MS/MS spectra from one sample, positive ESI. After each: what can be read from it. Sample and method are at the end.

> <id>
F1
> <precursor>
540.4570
(85.1027, 126) "C6H13+"
(89.0615, 781)
(125.1355, 128)
(133.0891, 999)
(147.1039, 115)
(149.0622, 181)
(163.0783, 125)
(177.1175, 648)
(197.2293, 138)
(221.1395, 115)
(285.2866, 183)
(327.2064, 344)
(333.2893, 119)
(523.4250, 300)
(524.4223, 123)
Interpretation: Ion formula probably C32H62NO5+. A better scan would help confirm this. Retention 485 s.

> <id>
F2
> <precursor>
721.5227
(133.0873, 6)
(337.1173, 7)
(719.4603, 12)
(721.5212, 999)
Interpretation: Ion formula probably C40H74NaO9+. This ion alone may not settle the call. Retention 467 s.

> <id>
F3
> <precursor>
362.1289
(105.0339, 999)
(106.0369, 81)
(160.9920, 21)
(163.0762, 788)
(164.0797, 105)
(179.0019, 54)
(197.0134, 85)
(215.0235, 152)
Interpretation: Unknown. Retention 406 s.

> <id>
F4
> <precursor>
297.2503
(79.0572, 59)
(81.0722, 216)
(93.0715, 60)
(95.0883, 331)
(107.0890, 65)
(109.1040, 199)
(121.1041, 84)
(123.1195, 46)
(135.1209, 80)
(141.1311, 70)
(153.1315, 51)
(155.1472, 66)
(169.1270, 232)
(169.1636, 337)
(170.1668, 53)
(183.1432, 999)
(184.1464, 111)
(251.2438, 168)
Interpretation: Losses from the precursor: CH2O2 to 251.2438. Small ions: 93.0715 C7H9+. Retention 424 s.

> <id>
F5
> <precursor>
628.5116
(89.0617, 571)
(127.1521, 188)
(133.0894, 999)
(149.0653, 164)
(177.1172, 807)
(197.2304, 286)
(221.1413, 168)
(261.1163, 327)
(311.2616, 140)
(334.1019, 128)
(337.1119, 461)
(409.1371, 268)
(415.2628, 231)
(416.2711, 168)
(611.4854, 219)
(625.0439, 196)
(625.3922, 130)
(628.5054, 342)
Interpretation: Losses from the precursor: NH3 to 611.4854. Small ions: 89.0617 C4H9O2+. Commonly read as 89.0617 (polyethylene glycol unit), though other structures fit. Retention 470 s.

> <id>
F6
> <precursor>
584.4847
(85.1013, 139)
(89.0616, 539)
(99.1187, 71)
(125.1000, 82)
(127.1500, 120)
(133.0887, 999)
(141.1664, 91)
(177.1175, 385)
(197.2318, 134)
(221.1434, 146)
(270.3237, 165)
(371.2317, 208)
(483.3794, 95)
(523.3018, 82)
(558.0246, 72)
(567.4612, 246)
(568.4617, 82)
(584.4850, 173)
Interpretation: Losses from the precursor: NH3 to 567.4612. Small ions: 127.1500 C9H19+, 99.1187 C7H15+, 89.0616 C4H9O2+, 85.1013 C6H13+. Commonly read as 89.0616 (polyethylene glycol unit), though other structures fit. Retention 470 s.

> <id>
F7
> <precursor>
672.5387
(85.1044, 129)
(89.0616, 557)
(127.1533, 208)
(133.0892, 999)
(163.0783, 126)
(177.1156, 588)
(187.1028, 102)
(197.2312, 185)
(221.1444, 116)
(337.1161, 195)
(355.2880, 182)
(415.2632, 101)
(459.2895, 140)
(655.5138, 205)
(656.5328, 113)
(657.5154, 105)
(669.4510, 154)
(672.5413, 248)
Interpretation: Losses from the precursor: NH3 to 655.5138. Small ions: 89.0616 C4H9O2+. Commonly read as 89.0616 (polyethylene glycol unit), though other structures fit. Retention 469 s.

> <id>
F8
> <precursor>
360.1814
(105.0340, 997) "C7H5O+"
(106.0372, 73)
(163.0760, 999) "C10H11O2+ loss of C10H15NO3"
(164.0793, 93)
(179.0019, 43)
(197.0133, 76)
(215.0233, 118)
Interpretation: [M+NH4]+ of C20H22O5; best candidate, uncertain: Di(propylene glycol) dibenzoate, CC(COCC(C)OC(=O)c1ccccc1)OC(=O)c1ccccc1. Retention 408 s.
Chance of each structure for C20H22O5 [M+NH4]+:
  Di(propylene glycol) dibenzoate, CC(COCC(C)OC(=O)c1ccccc1)OC(=O)c1ccccc1 0.62
  2-(2-benzoyloxypropoxy)propyl benzoate, CC(COC(=O)c1ccccc1)OCC(C)OC(=O)c1ccccc1 0.14
  2-(1-benzoyloxypropan-2-yloxy)propyl benzoate, CC(COC(=O)c1ccccc1)OC(C)COC(=O)c1ccccc1 0.06
  3-(3-benzoyloxypropoxy)propyl benzoate, O=C(OCCCOCCCOC(=O)c1ccccc1)c1ccccc1 0.04
  other 0.14

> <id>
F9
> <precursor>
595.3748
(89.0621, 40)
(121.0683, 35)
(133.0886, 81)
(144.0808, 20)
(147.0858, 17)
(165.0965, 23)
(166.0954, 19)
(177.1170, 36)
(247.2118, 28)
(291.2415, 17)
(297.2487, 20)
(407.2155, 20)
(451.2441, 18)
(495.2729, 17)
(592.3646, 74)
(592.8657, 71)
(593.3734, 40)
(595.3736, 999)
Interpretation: No confident match or formula. Retention 423 s.

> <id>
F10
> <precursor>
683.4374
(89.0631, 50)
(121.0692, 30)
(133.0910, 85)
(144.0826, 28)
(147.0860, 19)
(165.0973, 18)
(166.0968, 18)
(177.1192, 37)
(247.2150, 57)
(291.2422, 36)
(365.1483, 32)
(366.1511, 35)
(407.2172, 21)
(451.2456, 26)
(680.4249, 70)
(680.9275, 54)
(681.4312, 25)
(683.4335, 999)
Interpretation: Ion formula probably C35H64NaO11+. A better scan would help confirm this. Retention 419 s.

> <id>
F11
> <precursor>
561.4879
(95.0849, 57) "C7H11+"
(109.1014, 67) "C8H13+"
(121.0660, 58) "C8H9O+"
(133.0863, 63)
(135.1168, 49) "C10H15+"
(137.1341, 51) "C10H17+"
(151.1490, 51) "C11H19+"
(293.2523, 52)
(307.2608, 66) "C20H35O2+"
(321.2807, 80) "C21H37O2+"
(405.3717, 103) "C27H49O2+ loss of C9H16O2"
(419.3882, 109) "C28H51O2+ loss of C8H14O2"
(449.3627, 57) "C28H49O4+ loss of C8H16"
(463.3804, 59) "C29H51O4+ loss of C7H14"
(543.4744, 118) "C36H63O3+ loss of H2O"
(544.4839, 49)
(559.3799, 60)
(561.4878, 999) "precursor"
Interpretation: Composition C36H65O4+; not identified further. A better scan would help confirm this. Retention 411 s.

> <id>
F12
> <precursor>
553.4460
(71.0874, 60) "C5H11+"
(85.1037, 187)
(89.0621, 907)
(97.1042, 47)
(99.1195, 69)
(113.1363, 76)
(127.1507, 89)
(133.0899, 999)
(134.0947, 91)
(177.1169, 384)
(183.2153, 95)
(221.1456, 76)
(296.2025, 51) "C20H26NO+"
(318.2160, 78)
(327.2091, 65)
(340.2303, 291) "C15H34NO7+"
(340.7310, 127)
(371.2375, 79) "C15H35N2O8+ loss of C13H26"
Interpretation: Ion formula probably C28H61N2O8+. This ion alone may not settle the call. Retention 450 s.

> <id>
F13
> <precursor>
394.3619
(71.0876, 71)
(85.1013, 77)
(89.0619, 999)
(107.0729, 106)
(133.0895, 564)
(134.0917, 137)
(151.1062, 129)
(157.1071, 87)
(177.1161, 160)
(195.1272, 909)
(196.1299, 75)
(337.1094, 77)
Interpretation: Small ions: 151.1062 C5H15N2O3+, 85.1013 C6H13+, 71.0876 C5H11+. Retention 460 s.

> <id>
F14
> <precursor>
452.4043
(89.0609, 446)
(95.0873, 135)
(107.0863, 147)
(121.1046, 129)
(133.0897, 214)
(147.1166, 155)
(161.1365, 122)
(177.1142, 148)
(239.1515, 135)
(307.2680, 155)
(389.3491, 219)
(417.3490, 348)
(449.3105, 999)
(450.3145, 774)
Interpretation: Small ions: 107.0863 C8H11+, 95.0873 C7H11+, 89.0609 C4H9O2+. Commonly read as 89.0609 (polyethylene glycol unit), though other structures fit. Retention 488 s.

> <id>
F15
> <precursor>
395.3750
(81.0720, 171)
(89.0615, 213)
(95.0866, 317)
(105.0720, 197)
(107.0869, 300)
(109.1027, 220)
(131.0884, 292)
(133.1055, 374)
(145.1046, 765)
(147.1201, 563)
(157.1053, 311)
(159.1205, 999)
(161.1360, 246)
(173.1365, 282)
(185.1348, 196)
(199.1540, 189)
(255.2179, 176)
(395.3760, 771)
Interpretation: Small ions: 109.1027 C8H13+, 107.0869 C8H11+, 95.0866 C7H11+, 89.0615 C4H9O2+. Commonly read as 89.0615 (polyethylene glycol unit), though other structures fit. Retention 467 s.

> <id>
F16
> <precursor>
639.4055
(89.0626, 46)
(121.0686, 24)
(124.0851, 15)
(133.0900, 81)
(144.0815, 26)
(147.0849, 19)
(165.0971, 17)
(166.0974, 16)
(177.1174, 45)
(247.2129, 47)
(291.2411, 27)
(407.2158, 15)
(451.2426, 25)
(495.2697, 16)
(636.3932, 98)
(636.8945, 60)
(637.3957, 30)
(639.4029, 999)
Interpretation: Ion formula probably C33H60NaO10+. A better scan would help confirm this. Retention 421 s.

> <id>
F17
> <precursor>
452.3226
(89.0608, 191) "C4H9O2+"
(101.0963, 93) "C6H13O+"
(105.0340, 332) "C7H5O+"
(111.0441, 155) "C6H7O2+"
(145.1230, 305) "C8H17O2+"
(149.0604, 259) "C9H9O2+"
(155.0705, 999) "C8H11O3+"
(156.0753, 102)
(157.0856, 231) "C8H13O3+"
(163.1333, 502) "C8H19O3+"
(173.0786, 154)
(215.0253, 94)
(217.1079, 213) "C10H17O5+"
(255.1593, 160)
(261.1297, 103)
(295.0743, 381)
(296.0789, 96)
(317.1965, 192)
Interpretation: [M+NH4]+ of C22H42O8; best candidate, uncertain: Bis[2-(2-butoxyethoxy)ethyl] hexandioate, CCCCOCCOCCOC(=O)CCCCC(=O)OCCOCCOCCCC. Retention 401 s.
Chance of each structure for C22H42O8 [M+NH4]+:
  Bis[2-(2-butoxyethoxy)ethyl] hexandioate, CCCCOCCOCCOC(=O)CCCCC(=O)OCCOCCOCCCC 0.65
  bis[2-[2-(2-methylpropoxy)ethoxy]ethyl] hexanedioate, CC(C)COCCOCCOC(=O)CCCCC(=O)OCCOCCOCC(C)C 0.05
  other 0.30

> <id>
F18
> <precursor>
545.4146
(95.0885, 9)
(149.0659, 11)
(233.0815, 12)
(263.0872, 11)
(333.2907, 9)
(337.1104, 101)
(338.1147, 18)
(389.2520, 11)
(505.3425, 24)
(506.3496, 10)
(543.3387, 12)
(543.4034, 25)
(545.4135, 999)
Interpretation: Ion formula probably C32H58NaO5+. This ion alone may not settle the call. Retention 477 s.

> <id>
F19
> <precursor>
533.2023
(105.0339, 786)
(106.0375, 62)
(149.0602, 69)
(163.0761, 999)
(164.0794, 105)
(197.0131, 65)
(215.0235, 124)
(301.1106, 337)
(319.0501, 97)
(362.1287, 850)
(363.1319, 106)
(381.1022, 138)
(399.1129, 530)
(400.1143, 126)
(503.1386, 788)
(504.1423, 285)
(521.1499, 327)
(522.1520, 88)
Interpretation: Ion formula probably C26H26FN8O4+. This spectrum alone may not be enough to confirm it. Retention 408 s.
Chance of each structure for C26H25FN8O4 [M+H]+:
  C#CCN(Cc1cc2c(=O)[nH]c(C)nc2cc1C)c1ccc(C(=O)NC(CCc2nn[nH]n2)C(=O)O)c(F)c1 0.50
  other 0.50

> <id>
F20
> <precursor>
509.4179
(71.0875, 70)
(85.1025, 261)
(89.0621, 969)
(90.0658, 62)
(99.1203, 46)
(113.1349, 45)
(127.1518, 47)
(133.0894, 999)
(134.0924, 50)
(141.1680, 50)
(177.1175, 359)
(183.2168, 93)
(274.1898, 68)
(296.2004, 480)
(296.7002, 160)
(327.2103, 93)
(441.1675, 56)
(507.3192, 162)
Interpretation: Small ions: 85.1025 C6H13+, 71.0875 C5H11+. Retention 451 s.

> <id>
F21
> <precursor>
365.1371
(95.0499, 7) "C6H7O+"
(105.0340, 147) "C7H5O+"
(106.0376, 30)
(160.9922, 6)
(163.0762, 44) "C10H11O2+"
(164.0789, 10)
(165.0827, 5)
(179.0019, 13)
(197.0133, 25)
(215.0236, 49)
(216.0271, 9)
(243.0999, 42)
(365.1371, 999) "precursor"
Interpretation: [M+Na]+ of C20H22O5; best candidate, uncertain: Di(propylene glycol) dibenzoate, CC(COCC(C)OC(=O)c1ccccc1)OC(=O)c1ccccc1. Likely class: Benzene and substituted derivatives. Retention 405 s.
Chance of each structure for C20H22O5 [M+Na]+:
  Di(propylene glycol) dibenzoate, CC(COCC(C)OC(=O)c1ccccc1)OC(=O)c1ccccc1 0.55
  2-(2-benzoyloxypropoxy)propyl benzoate, CC(COC(=O)c1ccccc1)OCC(C)OC(=O)c1ccccc1 0.16
  2-(1-benzoyloxypropan-2-yloxy)propyl benzoate, CC(COC(=O)c1ccccc1)OC(C)COC(=O)c1ccccc1 0.07
  other 0.22

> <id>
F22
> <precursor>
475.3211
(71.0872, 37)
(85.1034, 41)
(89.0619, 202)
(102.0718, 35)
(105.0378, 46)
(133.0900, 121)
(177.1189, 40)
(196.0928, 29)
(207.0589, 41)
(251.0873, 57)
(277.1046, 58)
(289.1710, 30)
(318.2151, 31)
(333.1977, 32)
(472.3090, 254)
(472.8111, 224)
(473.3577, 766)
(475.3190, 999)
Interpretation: Ion formula probably C27H43N2O5+. This spectrum alone may not be enough to confirm it. Much of the strong signal is not assigned to this ion. Retention 434 s.

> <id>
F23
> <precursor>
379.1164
(105.0333, 697) "C7H5O+"
(106.0366, 34)
(163.0766, 999) "C10H11O2+"
(164.0796, 133)
(227.0561, 38)
(249.0636, 40)
(337.1943, 43)
Interpretation: Likely formula C20H20O6 ([M+Na]+, ion C20H20NaO6+). Likely class: Benzene and substituted derivatives. Retention 400 s.
Chance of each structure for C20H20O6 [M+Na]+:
  CC(COC(=O)C(C)OC(=O)c1ccccc1)OC(=O)c1ccccc1 (in silico) 0.06
  CC(COC(=O)c1ccccc1)OC(=O)C(C)OC(=O)c1ccccc1 (in silico) 0.04
  other 0.90

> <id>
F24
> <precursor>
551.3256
(225.0455, 56)
(299.0667, 52)
(337.1128, 65)
(355.0783, 49)
(449.2550, 81) "C31H33N2O+ loss of C2H11FO3"
(451.2710, 42)
(477.2514, 94) "C29H34FN2O3+ loss of C4H10O"
(478.2625, 38)
(495.2575, 62)
(519.3089, 48) "C32H40FN2O3+ loss of CH4O"
(549.3093, 67)
(549.3895, 44)
(551.3260, 999) "precursor"
Interpretation: Likely formula C33H43FN2O4 ([M+H]+, ion C33H44FN2O4+). A better scan would help confirm this. Retention 508 s.
Chance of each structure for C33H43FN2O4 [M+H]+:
  Cc1nc2c(cc(C3CCC(C)(C)CC3)n2C)c(-c2cc(F)c3c(c2C)CCCO3)c1C(OC(C)(C)C)C(=O)O 0.27
  other 0.73

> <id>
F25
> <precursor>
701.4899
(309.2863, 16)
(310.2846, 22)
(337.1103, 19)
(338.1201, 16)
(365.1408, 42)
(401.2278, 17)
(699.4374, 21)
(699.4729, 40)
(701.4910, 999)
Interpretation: Ion formula probably C36H70NaO11+. A better scan would help confirm this. Retention 509 s.
Chance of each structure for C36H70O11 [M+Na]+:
  CCCCCCCCC=CCCCCCCCC(=O)OCCOCCOCCOCCOCCOCCOCCOCCOCCO 0.37
  other 0.63

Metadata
Sample origin: Homo sapiens
Acquired on: maXis
Preparation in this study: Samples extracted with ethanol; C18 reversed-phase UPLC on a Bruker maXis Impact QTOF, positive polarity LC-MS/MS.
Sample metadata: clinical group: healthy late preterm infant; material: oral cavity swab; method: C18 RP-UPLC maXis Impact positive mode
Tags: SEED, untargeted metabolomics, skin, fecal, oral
